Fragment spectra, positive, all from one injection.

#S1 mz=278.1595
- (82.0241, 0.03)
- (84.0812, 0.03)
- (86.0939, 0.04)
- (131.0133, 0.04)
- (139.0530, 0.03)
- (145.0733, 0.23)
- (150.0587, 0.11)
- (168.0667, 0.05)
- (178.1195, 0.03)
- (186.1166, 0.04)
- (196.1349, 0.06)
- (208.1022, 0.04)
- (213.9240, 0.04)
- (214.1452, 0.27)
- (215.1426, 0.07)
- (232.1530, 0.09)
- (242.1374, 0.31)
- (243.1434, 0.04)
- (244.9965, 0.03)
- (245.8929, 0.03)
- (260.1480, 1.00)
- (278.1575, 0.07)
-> Tentative composition C12H24NO6+. Confidence 0.60. Eluted at 32 s.
Possible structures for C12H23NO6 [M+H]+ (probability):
- CC(C)CC(NC(C=O)C(O)C(O)C(C)O)C(=O)O (in silico): 0.14
- other: 0.86
Peaks:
- 278.1575 = C12H24NO6+ precursor
- 260.1480 = C12H22NO5+ loss of H2O
- 242.1374 = C12H20NO4+ loss of 2 H2O
- 232.1530 = C11H22NO4+ loss of CH2O2
- 214.1452 = C11H20NO3+ loss of CH2O2 + H2O

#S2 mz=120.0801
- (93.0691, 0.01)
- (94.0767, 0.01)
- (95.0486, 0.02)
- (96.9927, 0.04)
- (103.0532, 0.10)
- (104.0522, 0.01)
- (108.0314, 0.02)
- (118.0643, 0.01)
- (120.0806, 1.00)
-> Ion formula C8H10N+; adduct and structure open. This scan alone may not settle the call. Confidence 0.96. Eluted at 34 s.
Peaks:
- 120.0806 = C8H10N+ precursor
- 103.0532 = C8H7+ loss of NH3
- 93.0691 = C7H9+ loss of HCN

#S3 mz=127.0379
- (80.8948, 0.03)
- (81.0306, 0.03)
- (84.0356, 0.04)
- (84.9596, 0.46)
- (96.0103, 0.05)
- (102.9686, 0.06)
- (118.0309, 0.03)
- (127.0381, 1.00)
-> Reads as inorganic or metal-containing ion. Confidence 0.80. Eluted at 37 s.

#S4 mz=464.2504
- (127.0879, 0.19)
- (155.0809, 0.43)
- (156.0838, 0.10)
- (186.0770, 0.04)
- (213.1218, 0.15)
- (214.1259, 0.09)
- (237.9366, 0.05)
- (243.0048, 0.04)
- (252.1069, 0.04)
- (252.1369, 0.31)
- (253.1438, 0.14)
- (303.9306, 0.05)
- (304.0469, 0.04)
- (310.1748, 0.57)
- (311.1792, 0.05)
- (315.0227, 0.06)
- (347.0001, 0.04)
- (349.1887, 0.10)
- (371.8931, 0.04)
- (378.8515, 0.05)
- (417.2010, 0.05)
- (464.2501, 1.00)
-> Tentative composition C22H34N5O6+. Confidence 0.55. Eluted at 41 s.
Possible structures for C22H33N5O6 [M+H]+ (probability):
- NCC(=O)N1CCCC1C(=O)N1CCCC1C(=O)N1CCCC1C(=O)N1CCCC1C(=O)O: 0.22
- other: 0.78
Peaks:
- 464.2501 = C22H34N5O6+ precursor
- 349.1887 = C17H25N4O4+
- 310.1748 = C15H24N3O4+
- 155.0809 = C7H11N2O2+

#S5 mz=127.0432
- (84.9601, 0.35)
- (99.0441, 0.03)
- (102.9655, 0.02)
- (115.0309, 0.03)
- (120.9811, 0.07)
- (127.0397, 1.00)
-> Reads as inorganic or metal-containing ion. This scan alone may not settle the call. Confidence 0.66. Eluted at 43 s.

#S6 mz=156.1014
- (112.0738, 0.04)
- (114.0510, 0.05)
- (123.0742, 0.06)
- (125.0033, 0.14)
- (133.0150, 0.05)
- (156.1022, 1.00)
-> Tentative composition C8H14NO2+. This scan alone may not settle the call. Eluted at 55 s.

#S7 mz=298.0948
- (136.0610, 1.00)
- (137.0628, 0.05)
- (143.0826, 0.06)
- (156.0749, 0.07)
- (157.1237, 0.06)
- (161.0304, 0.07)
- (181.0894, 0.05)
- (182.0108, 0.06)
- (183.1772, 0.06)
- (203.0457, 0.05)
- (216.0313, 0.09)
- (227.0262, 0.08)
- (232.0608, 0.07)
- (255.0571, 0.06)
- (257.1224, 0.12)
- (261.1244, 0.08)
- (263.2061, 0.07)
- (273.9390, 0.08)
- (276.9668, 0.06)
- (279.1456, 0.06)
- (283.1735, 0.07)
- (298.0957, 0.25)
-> [M+H]+ of C11H15N5O3S; best candidate, uncertain: 5'-methylthioadenosine, CSCC1OC(n2cnc3c(N)ncnc32)C(O)C1O. This scan alone may not settle the call. Confidence 0.54. Eluted at 65 s.
Possible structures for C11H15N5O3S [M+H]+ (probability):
- 5'-methylthioadenosine, CSCC1OC(n2cnc3c(N)ncnc32)C(O)C1O: 0.54
- CSC1C(O)C(CO)OC1n1cnc2c(N)ncnc21: 0.10
- CC1(n2cnc3c(N)ncnc32)OC(CO)C(O)C1S: 0.04
- other: 0.32
Peaks:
- 298.0957 = C11H16N5O3S+ precursor
- 203.0457 = C10H7N2O3+ loss of CH9N3S
- 143.0826 = C6H11N2O2+
- 136.0610 = C5H6N5+

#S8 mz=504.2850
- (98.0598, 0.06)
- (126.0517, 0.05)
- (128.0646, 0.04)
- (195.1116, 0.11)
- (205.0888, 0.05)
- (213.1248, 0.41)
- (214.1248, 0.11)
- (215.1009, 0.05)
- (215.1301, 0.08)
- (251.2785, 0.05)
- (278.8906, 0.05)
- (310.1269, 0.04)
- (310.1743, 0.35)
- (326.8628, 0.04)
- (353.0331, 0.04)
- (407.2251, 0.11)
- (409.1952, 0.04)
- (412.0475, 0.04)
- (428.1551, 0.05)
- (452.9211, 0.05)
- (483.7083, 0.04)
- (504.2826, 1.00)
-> Tentative composition C25H38N5O6+. This scan alone may not settle the call. Confidence 0.69. Eluted at 76 s.
Possible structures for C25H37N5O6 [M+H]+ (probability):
- O=C(O)C1CCCN1C(=O)C1CCCN1C(=O)C1CCCN1C(=O)C1CCCN1C(=O)C1CCCN1: 0.10
- other: 0.90
Peaks:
- 504.2826 = C25H38N5O6+ precursor
- 310.1269 = C15H20NO6+
- 215.1301 = C12H15N4+
- 213.1248 = C10H17N2O3+
- 98.0598 = C5H8NO+

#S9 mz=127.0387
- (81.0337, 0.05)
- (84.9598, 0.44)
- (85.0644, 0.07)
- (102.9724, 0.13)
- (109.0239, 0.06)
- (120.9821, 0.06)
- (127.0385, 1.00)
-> Tentative composition C6H7O3+. Eluted at 76 s.

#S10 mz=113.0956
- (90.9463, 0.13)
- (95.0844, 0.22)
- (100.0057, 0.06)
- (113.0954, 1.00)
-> Tentative composition C7H13O+. Confidence 0.52. Eluted at 83 s.
Possible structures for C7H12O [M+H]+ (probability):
- 2-methylcyclohexanone, CC1CCCCC1=O: 0.26
- other: 0.74
Peaks:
- 113.0954 = C7H13O+ precursor
- 95.0844 = C7H11+ loss of H2O

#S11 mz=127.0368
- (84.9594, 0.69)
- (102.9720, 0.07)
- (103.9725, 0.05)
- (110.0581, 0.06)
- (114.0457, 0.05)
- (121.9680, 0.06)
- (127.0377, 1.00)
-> Reads as inorganic or metal-containing ion. This scan alone may not settle the call. Confidence 0.65. Eluted at 92 s.

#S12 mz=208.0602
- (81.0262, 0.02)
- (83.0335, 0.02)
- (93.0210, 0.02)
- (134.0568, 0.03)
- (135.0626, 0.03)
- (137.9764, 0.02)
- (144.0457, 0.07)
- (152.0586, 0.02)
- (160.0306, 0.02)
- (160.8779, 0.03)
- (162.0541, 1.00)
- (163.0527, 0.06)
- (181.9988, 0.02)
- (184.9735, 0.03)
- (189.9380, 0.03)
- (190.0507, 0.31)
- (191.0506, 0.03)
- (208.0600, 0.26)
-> C10H10NO4+; most likely C10H9NO4 as [M+H]+. No structure assigned. This scan alone may not settle the call. Confidence 0.90. Eluted at 94 s.
Peaks:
- 208.0600 = C10H10NO4+ precursor
- 190.0507 = C10H8NO3+ loss of H2O
- 162.0541 = C9H8NO2+ loss of CH2O2
- 144.0457 = C9H6NO+ loss of CH2O2 + H2O

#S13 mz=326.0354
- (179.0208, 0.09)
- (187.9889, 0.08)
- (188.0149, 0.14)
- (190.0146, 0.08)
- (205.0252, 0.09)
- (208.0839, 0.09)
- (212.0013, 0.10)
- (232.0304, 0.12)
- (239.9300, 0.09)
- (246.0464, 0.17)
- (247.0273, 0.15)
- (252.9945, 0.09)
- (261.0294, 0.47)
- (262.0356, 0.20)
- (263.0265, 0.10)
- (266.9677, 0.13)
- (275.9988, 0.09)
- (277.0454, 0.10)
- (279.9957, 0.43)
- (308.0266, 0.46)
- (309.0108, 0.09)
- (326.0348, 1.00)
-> [M+H]+ of C11H11N5O3S2, probably Urothion, CSc1c(C(O)CO)sc2nc3nc(N)[nH]c(=O)c3nc12. This scan alone may not settle the call. Confidence 0.74. Eluted at 95 s.
Possible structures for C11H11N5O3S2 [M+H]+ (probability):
- Urothion, CSc1c(C(O)CO)sc2nc3nc(N)[nH]c(=O)c3nc12: 0.74
- other: 0.26
Peaks:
- 326.0348 = C11H12N5O3S2+ precursor
- 309.0108 = C11H9N4O3S2+ loss of NH3
- 308.0266 = C11H10N5O2S2+ loss of H2O
- 279.9957 = C9H6N5O2S2+ loss of C2H6O
- 275.9988 = C10H6N5OS2+ loss of CH6O2
- 247.0273 = C10H7N4O2S+ loss of CH5NOS
- 208.0839 = C8H10N5O2+

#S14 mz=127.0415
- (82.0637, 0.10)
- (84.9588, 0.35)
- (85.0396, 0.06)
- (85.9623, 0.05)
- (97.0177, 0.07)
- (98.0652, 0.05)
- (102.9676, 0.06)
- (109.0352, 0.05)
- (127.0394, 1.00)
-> Reads as inorganic or metal-containing ion. This scan alone may not settle the call. Confidence 0.59. Eluted at 97 s.

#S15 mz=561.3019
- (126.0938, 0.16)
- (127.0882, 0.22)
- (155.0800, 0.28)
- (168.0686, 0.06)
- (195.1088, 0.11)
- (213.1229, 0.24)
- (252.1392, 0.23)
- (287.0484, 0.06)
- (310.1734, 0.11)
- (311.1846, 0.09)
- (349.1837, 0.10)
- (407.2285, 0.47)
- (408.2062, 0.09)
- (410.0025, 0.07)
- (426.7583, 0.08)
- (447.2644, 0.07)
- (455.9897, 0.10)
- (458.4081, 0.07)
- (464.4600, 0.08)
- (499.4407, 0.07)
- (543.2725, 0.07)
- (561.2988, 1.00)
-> Tentative composition C27H41N6O7+. This scan alone may not settle the call. Confidence 0.67. Eluted at 103 s.
Possible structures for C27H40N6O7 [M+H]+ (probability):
- NCC(=O)N1CCCC1C(=O)N1CCCC1C(=O)N1CCCC1C(=O)N1CCCC1C(=O)N1CCCC1C(=O)O: 0.30
- O=C(NCC(=O)N1CCCC1C(=O)N1CCCC1C(=O)N1CCCC1C(=O)N1CCCC1C(=O)O)C1CCCN1 (in silico): 0.04
- other: 0.66
Peaks:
- 561.2988 = C27H41N6O7+ precursor
- 407.2285 = C20H31N4O5+
- 349.1837 = C12H25N6O6+
- 252.1392 = C17H18NO+
- 213.1229 = C10H17N2O3+
- 195.1088 = C5H15N4O4+

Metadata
Source: Homo sapiens
MS platform: impact
Method: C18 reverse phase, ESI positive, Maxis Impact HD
Extract: ethanol-water (9:1)
Material: feces
Clinical group: healthy
Time: day 18
Data set: Malawi Legume Study
Keywords: Stool, metabolomics
